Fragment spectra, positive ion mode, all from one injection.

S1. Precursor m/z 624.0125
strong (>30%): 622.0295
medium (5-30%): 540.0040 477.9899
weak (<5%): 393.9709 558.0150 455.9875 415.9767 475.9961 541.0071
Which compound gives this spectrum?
Likely inorganic or metal-containing ion. A better scan would help confirm this. Estimated probability 0.55. Eluted at 1.8 min.

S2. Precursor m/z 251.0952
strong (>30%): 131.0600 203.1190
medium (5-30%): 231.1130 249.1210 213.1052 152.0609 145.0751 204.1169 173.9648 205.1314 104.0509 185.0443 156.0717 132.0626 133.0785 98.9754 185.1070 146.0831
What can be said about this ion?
Formula candidates: C13H16ClN2O+ (55% of fragment height). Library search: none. Eluted at 1.4 min.

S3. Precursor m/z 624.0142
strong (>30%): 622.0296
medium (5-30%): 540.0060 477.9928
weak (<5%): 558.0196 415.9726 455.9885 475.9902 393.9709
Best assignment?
Likely inorganic or metal-containing ion. A better scan would help confirm this. Estimated probability 0.61. Eluted at 1.8 min.

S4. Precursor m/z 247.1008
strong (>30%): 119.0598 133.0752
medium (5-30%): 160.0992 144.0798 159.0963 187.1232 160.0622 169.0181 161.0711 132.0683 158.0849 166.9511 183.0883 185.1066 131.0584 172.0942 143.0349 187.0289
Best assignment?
Formula candidates: C12H15N4S+ (62% of fragment height). Assuming C12H15N4S+: main product ions: 187.1232 C12H15N2+, 185.1066 C12H13N2+, 144.0798 C10H10N+, 133.0752 C8H9N2+, 119.0598 C7H7N2+. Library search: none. Eluted at 1.2 min.

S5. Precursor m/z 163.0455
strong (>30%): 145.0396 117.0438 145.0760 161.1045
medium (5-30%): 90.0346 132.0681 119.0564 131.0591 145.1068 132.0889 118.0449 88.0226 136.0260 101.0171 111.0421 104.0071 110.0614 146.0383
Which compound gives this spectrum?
Neutral losses: CO2 to 119.0564. Formula: undetermined. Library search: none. Eluted at 1.0 min.

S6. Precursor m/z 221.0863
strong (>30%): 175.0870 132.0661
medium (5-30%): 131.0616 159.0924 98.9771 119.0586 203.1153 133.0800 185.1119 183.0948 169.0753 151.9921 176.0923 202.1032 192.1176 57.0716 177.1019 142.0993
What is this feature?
Neutral losses: HCl to 185.1119. Small ions: 57.0716 C4H9+. Formula: undetermined. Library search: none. Eluted at 0.8 min.

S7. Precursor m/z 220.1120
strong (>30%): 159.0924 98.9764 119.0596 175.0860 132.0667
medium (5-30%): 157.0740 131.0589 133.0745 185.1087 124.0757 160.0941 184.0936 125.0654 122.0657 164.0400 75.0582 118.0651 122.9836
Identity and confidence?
Neutral losses: 2 H2O to 184.0936. Formula: undetermined. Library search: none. Eluted at 0.8 min.

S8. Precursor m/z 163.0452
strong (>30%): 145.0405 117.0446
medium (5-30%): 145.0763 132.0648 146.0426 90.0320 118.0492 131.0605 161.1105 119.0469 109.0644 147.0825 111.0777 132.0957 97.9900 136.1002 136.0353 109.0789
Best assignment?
Formula: undetermined. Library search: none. Eluted at 0.9 min.

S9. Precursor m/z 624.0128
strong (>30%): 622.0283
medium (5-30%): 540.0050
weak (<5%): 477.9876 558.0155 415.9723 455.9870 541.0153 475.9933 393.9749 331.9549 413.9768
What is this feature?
Likely inorganic or metal-containing ion. A better scan would help confirm this. Estimated probability 0.52. Eluted at 1.4 min.

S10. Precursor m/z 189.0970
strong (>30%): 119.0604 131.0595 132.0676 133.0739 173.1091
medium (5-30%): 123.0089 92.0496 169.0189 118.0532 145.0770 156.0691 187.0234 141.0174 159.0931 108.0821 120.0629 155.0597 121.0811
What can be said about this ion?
Formula: undetermined. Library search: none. Eluted at 1.1 min.

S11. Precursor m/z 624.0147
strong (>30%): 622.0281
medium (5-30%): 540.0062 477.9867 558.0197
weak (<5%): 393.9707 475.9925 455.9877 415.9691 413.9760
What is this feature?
Likely inorganic or metal-containing ion. A better scan would help confirm this. Estimated probability 0.65. Eluted at 1.7 min.

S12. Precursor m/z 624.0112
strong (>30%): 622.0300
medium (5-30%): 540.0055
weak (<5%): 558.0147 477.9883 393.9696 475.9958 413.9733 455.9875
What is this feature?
Likely inorganic or metal-containing ion. A better scan would help confirm this. Estimated probability 0.53. Eluted at 1.5 min.

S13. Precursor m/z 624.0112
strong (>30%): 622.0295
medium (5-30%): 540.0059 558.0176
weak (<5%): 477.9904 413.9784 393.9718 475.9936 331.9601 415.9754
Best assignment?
Likely inorganic or metal-containing ion. A better scan would help confirm this. Estimated probability 0.60. Eluted at 1.7 min.

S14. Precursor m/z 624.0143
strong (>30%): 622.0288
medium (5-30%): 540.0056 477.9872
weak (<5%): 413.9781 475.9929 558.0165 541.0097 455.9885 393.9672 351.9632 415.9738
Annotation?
Likely inorganic or metal-containing ion. A better scan would help confirm this. Estimated probability 0.64. Eluted at 1.8 min.

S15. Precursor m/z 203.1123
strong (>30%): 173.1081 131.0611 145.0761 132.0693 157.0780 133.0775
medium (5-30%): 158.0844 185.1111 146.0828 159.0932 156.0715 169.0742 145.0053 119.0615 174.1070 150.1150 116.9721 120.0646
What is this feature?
Small ions: 120.0646 C4H10NO3+. Formula: undetermined. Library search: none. Eluted at 2.3 min.

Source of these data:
Mass spectrometer: impact
Study design: Marine sea surface water and sea spray aerosol samples were collected over a period of weeks in a mesocosm-type study (CAICE). Surface water was extracted on C18 or carbon (CARB) solid-phase filters and compared with aerosol samples by LC-MS.
Material: sea spray aerosol
Extract: aerosol headspace collection
Method: injection 10 uL
Dataset: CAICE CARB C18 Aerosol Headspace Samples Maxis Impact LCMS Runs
